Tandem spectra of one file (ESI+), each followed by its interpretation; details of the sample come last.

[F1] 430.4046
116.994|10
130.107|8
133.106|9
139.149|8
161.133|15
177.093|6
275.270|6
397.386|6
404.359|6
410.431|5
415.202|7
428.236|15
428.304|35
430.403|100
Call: Tentative composition C29H52NO+. A better scan would help confirm this. tR 9.9 min.

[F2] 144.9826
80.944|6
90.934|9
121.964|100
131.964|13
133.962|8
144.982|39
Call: Tentative composition C5H2N2NaS+. A better scan would help confirm this. Some main peaks are unassigned, so the spectrum may be mixed. tR 10.0 min.

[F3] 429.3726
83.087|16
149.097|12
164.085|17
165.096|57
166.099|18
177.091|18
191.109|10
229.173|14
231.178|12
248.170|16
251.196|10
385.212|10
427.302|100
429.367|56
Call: Low-mass fragments fit 149.097 C10H13O+, 83.087 C6H11+. No formula scored well. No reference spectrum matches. tR 9.7 min.

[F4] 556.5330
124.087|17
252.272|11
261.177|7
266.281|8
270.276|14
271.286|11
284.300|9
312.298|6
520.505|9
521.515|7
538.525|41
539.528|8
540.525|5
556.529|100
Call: Composition C34H70NO4+; not identified further. A better scan would help confirm this. tR 9.3 min.

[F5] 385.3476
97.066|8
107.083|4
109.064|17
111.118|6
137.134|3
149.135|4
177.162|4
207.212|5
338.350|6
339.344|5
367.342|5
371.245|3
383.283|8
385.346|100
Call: Tentative composition C27H45O+. tR 9.3 min.

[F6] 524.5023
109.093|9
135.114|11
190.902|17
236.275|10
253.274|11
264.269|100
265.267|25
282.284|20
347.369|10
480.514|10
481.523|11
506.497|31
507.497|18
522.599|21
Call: Likely formula C33H65NO3 ([M+H]+, ion C33H66NO3+). tR 9.5 min.

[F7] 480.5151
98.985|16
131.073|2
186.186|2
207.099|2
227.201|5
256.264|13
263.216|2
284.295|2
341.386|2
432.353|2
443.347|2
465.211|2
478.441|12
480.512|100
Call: Tentative composition C32H66NO+. A better scan would help confirm this. tR 9.4 min.

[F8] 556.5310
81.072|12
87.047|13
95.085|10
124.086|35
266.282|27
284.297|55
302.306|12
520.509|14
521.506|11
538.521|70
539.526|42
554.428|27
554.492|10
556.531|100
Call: A weak lead: Cer 34:0;O3, C34H69NO4, [M+H]+. tR 9.4 min.

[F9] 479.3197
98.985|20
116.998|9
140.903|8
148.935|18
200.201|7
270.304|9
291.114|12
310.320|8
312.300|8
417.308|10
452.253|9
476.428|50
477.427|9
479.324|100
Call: Tentative composition C28H47O4S+. A better scan would help confirm this. tR 10.0 min.

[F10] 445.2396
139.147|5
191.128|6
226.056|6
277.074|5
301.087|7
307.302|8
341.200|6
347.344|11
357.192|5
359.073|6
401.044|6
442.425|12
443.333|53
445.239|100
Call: Tentative composition C27H30FN4O+. A better scan would help confirm this. tR 9.6 min.

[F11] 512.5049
98.984|11
175.129|7
236.239|17 <C16H30N+>
242.249|12 <C15H32NO+>
243.248|8
252.270|28 <C17H34N+>
256.263|9
264.271|30 <C18H34N+>
270.280|30 <C17H36NO+>
288.287|20
477.500|8
494.493|71 <C32H64NO2+ (loss of H2O)>
495.498|27
512.504|100 <C32H66NO3+ (precursor)>
Call: Likely formula C32H65NO3 ([M+H]+, ion C32H66NO3+). Likely class: Sphingolipids. (p = 0.80). tR 9.3 min.

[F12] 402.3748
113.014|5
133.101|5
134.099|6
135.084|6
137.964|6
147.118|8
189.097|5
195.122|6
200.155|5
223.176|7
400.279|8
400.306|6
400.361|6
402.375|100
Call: Tentative composition C27H48NO+. A better scan would help confirm this. tR 9.3 min.

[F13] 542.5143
97.107|8
123.116|14 <C9H15+>
212.239|9 <C14H30N+>
240.269|26 <C16H34N+>
252.269|41 <C17H34N+>
253.264|10
266.262|8
270.278|64
271.282|18
272.267|12
476.485|10 <C32H62NO+ (loss of CH6O3)>
524.503|100 <C33H66NO3+ (loss of H2O)>
525.512|63
542.515|83 <C33H68NO4+ (precursor)>
Call: Probably Cer 33:0;O3, C33H67NO4, as [M+H]+. (p = 0.75). tR 9.4 min.

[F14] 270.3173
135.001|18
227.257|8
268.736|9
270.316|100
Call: Tentative composition C18H40N+. A better scan would help confirm this. tR 10.0 min.

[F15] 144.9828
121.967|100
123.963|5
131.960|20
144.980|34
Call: Reads as inorganic or metal-containing ion. (p = 0.80). tR 10.0 min.

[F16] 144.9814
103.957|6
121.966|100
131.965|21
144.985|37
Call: Reads as inorganic or metal-containing ion. (p = 0.80). tR 9.9 min.

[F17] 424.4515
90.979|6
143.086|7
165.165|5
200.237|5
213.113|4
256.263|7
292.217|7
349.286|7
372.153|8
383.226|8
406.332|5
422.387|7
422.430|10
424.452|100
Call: Tentative composition C28H58NO+. A better scan would help confirm this. tR 9.9 min.

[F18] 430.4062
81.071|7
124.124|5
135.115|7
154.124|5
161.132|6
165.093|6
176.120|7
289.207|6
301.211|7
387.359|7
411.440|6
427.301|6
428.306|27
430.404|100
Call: Tentative composition C29H52NO+. A better scan would help confirm this. tR 9.9 min.

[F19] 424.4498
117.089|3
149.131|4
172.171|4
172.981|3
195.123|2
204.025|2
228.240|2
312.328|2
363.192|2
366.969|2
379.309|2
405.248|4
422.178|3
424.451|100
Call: Tentative composition C28H58NO+. A better scan would help confirm this. tR 9.9 min.

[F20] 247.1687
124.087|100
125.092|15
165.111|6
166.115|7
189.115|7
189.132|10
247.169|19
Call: Tentative composition C16H23O2+. A better scan would help confirm this. tR 9.8 min.

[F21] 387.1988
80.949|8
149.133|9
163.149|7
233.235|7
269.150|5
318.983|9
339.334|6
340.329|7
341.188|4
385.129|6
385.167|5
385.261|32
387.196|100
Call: Low-mass fragments fit 163.149 C12H19+, 149.133 C11H17+. No formula scored well. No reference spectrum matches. tR 10.1 min.

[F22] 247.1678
124.087|100 <C6H10N3+>
125.089|5
138.122|5
165.114|11 <C8H13N4+ (loss of C4H6N2)>
Call: Tentative composition C12H19N6+. A better scan would help confirm this. (p = 0.72). tR 9.6 min.

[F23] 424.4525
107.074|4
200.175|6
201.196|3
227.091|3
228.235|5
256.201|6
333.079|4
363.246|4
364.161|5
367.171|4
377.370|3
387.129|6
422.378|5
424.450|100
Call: Tentative composition C28H58NO+. A better scan would help confirm this. tR 9.9 min.

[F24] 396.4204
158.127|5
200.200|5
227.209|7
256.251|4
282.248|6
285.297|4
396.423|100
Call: Tentative composition C26H54NO+. A better scan would help confirm this. tR 9.4 min.

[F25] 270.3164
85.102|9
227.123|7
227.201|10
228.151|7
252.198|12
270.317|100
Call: Tentative composition C18H40N+. tR 9.7 min.

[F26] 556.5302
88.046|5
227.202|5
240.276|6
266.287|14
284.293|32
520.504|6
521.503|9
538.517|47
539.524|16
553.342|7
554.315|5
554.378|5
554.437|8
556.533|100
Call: Composition C34H70NO4+; not identified further. A better scan would help confirm this. tR 9.4 min.

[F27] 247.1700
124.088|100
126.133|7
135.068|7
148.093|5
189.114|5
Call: Tentative composition C16H23O2+. A better scan would help confirm this. tR 9.9 min.

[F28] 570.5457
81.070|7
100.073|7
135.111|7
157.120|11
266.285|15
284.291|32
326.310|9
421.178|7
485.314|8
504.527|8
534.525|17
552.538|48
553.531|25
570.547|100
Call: Likely formula C35H71NO4 ([M+H]+, ion C35H72NO4+). tR 9.6 min.

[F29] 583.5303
117.089|6
123.118|4 <C9H15+>
265.255|36 <C18H33O+>
266.257|5
283.265|100 <C18H35O2+>
284.271|11
299.259|14 <C18H35O3+>
524.506|8
529.499|7 <C36H65O2+ (loss of 3 H2O)>
547.508|9 <C36H67O3+ (loss of 2 H2O)>
Call: Likely formula C36H70O5 ([M+H]+, ion C36H71O5+). Likely class: Fatty Acyls. (p = 0.79). tR 9.6 min.
Possible structures for C36H70O5 [M+H]+ (probability): 12-(12-hydroxyoctadecanoyloxy)octadecanoic acid, CCCCCCC(O)CCCCCCCCCCC(=O)OC(CCCCCC)CCCCCCCCCCC(=O)O 0.16 | 12-(7-hydroxyoctadecanoyloxy)octadecanoic acid, CCCCCCCCCCCC(O)CCCCCC(=O)OC(CCCCCC)CCCCCCCCCCC(=O)O 0.10 | something else 0.74

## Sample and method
Organism or sample type: Homo sapiens
Instrument: maXis
Study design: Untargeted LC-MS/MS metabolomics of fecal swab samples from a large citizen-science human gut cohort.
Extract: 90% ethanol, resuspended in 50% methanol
Material: feces
Clinical group: unhealthy (not otherwise specified)
Data set: AmericanGut3K dataset
